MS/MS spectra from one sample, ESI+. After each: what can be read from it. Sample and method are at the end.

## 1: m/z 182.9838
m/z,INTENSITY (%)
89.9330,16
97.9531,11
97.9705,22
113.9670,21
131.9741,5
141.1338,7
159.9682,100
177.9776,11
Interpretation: Likely inorganic or metal-containing ion. Confidence 0.80. RT 4.4 min.

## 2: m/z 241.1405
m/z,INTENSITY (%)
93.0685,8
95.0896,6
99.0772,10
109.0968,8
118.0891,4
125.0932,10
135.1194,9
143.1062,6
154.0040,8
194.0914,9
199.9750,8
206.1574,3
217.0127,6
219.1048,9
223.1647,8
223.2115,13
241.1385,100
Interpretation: The ion is C11H22NaO4+. This ion alone may not settle the call. RT 4.2 min.

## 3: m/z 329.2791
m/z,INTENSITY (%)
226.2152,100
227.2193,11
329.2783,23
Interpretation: The ion is C18H37N2O3+. Confidence 0.99. RT 4.3 min.
Chance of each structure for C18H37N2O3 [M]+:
- carboxymethyl-dimethyl-[3-(undecanoylamino)propyl]azanium, CCCCCCCCCCC(=O)NCCC[N+](C)(C)CC(=O)O, p=0.30
- something else, p=0.70
Annotated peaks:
- 226.2152: C14H28NO+
- 329.2783: C18H37N2O3+ (precursor)

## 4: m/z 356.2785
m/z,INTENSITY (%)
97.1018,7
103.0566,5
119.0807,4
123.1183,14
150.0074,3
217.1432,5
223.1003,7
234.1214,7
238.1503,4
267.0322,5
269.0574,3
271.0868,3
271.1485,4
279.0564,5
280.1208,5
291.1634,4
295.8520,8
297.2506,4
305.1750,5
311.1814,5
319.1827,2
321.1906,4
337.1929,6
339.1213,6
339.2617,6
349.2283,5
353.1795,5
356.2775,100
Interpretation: Ion formula probably C20H38NO4+. RT 4.4 min.

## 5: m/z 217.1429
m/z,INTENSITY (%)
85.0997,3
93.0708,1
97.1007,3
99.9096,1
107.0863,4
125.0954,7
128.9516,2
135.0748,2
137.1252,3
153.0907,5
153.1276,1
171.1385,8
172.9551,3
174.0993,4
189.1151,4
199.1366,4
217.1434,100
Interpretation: C11H21O4+; most likely C11H20O4 as [M+H]+. No structure assigned. This scan alone may not settle the call. Confidence 0.91. RT 4.3 min.
Chance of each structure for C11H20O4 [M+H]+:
- azelaic acid monoethyl ester, CCOC(=O)CCCCCCCC(=O)O, p=0.32
- something else, p=0.68
Annotated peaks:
- 93.0708: C7H9+
- 97.1007: C7H13+
- 107.0863: C8H11+
- 125.0954: C8H13O+
- 153.0907: C9H13O2+
- 153.1276: C10H17O+
- 171.1385: C10H19O2+
- 217.1434: C11H21O4+ (precursor)

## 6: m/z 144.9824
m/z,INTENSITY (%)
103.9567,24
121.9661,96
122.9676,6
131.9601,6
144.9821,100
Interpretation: Likely inorganic or metal-containing ion. Confidence 0.80. RT 4.7 min.

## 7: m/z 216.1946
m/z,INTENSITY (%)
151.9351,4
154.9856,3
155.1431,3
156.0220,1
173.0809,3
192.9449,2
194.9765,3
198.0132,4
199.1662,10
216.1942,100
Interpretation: Ion formula probably C12H26NO2+. RT 4.5 min.

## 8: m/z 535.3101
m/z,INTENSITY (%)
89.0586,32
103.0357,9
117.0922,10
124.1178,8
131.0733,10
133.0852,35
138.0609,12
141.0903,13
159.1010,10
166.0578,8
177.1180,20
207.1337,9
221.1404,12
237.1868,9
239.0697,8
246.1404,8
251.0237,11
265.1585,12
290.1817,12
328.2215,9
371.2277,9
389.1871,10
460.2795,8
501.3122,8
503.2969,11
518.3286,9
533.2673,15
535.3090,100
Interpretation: Ion formula probably C24H48NaO11+. This ion alone may not settle the call. RT 4.3 min.

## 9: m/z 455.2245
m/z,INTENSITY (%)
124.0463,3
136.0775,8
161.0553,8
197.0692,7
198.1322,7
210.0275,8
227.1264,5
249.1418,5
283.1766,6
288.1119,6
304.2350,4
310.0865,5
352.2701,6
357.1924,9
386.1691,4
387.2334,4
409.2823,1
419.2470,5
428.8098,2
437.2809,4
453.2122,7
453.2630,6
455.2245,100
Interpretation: Ion formula probably C21H36NaO9+. This ion alone may not settle the call. RT 4.3 min.

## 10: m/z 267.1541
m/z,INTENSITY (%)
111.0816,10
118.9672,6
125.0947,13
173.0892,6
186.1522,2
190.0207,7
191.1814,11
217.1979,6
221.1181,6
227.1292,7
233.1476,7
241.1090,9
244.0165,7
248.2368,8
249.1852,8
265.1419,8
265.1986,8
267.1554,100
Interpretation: Ion formula probably C13H24NaO4+. This scan alone may not settle the call. RT 4.6 min.

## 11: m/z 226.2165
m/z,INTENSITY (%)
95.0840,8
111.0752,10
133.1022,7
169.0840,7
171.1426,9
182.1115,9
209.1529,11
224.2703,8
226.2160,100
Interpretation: Ion formula probably C14H28NO+. This scan alone may not settle the call. RT 4.3 min.

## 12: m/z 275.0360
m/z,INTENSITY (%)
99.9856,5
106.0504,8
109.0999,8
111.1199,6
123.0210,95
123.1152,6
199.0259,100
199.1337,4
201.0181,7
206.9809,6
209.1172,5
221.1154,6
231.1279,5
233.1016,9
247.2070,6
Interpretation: Ion formula probably C9H18Cl2O3P+. This scan alone may not settle the call. RT 4.4 min.

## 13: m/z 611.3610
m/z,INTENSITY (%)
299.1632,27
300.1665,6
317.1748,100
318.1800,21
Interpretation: Ion formula probably C28H60NaO8S2+. Confidence 0.67. RT 4.7 min.

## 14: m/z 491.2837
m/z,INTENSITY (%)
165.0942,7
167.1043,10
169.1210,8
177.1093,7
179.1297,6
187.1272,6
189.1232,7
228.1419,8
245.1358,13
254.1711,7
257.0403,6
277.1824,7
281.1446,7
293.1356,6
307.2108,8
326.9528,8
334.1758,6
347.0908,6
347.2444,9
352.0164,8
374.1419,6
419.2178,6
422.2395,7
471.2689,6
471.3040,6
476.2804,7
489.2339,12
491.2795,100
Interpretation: Ion formula probably C22H44NaO10+. This ion alone may not settle the call. RT 4.3 min.

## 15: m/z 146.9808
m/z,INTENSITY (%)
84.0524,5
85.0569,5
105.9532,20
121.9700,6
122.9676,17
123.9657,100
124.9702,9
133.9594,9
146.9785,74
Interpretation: Likely inorganic or metal-containing ion. Confidence 0.80. RT 4.6 min.

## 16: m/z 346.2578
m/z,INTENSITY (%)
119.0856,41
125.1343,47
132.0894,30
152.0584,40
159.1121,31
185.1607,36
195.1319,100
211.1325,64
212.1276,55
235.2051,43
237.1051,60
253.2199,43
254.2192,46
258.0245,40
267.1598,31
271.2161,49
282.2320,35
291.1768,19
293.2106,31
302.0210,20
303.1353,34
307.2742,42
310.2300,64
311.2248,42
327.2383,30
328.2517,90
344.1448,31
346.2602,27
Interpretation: The ion is C18H36NO5+. This scan alone may not settle the call. Some main peaks are unassigned, so the spectrum may be mixed. RT 4.4 min.

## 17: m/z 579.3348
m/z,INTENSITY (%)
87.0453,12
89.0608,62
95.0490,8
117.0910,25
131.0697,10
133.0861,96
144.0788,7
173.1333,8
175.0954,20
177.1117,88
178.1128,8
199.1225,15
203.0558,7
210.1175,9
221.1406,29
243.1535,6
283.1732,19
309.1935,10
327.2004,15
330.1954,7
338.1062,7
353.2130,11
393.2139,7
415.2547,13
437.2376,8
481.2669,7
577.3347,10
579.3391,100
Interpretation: Ion formula probably C28H51O12+. Confidence 0.63. RT 4.3 min.
Annotated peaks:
- 89.0608: C4H9O2+
- 95.0490: C6H7O+
- 117.0910: C6H13O2+
- 131.0697: C6H11O3+
- 133.0861: C6H13O3+
- 173.1333: C13H17+
- 175.0954: C8H15O4+
- 177.1117: C8H17O4+
- 203.0558: C8H11O6+
- 283.1732: C12H27O7+
- 327.2004: C14H31O8+
- 393.2139: C18H33O9+
- 415.2547: C18H39O10+
- 437.2376: C20H37O10+
- 481.2669: C22H41O11+

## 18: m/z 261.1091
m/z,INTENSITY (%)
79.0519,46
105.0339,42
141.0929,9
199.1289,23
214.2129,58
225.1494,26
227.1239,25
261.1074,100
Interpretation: The ion is C13H18NaO4+. This ion alone may not settle the call. RT 4.3 min.

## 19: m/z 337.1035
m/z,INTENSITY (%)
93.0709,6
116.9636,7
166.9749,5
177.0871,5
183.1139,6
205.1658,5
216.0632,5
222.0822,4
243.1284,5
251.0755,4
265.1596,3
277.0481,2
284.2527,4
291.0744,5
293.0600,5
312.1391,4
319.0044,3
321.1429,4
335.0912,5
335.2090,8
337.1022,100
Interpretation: Ion formula probably C18H18NaO5+. This ion alone may not settle the call. RT 4.3 min.

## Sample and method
Organism or sample type: Homo sapiens
MS platform: maXis
Preparation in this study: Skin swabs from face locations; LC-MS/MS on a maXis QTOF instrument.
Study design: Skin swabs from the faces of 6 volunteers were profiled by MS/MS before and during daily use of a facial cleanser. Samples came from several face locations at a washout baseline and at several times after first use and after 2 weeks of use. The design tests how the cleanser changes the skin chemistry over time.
Sample: material: facial skin swab; time: day 14, 88 hours after use; treatment: Colgate facial cleanser
Data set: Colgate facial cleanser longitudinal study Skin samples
